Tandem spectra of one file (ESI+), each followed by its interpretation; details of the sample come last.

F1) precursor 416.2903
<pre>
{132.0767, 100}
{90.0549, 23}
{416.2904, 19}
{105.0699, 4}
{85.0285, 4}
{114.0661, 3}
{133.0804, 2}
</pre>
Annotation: Formula candidates: C24H38N3O3+ 0.85. The first would be C24H37N3O3 as [M+H]+. Under C24H38N3O3+: assigned ions: 132.0767 C4H10N3O2+, 105.0699 C8H9+, 90.0549 C3H8NO2+, 85.0285 C4H5O2+. Retention 6.0 min.

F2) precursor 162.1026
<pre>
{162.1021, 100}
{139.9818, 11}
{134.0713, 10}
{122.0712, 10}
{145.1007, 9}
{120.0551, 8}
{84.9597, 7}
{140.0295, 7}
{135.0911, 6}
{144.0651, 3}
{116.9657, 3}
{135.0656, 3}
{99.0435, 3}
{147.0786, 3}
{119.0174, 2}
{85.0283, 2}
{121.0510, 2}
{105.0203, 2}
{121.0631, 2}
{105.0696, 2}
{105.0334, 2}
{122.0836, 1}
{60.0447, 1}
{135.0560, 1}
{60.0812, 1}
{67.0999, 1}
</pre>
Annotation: Ion formula probably C9H12N3+. This scan alone may not settle the call. Retention 6.0 min.

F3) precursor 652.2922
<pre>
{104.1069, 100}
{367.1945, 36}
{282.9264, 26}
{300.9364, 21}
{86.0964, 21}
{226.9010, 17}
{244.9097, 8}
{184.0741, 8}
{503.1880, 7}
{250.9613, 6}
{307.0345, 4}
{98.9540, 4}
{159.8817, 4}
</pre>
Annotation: Low-mass fragments fit 104.1069 C5H14NO+, 86.0964 C5H12N+. Often a marker: 104.1069 (choline); isomers are possible. Retention 6.0 min.
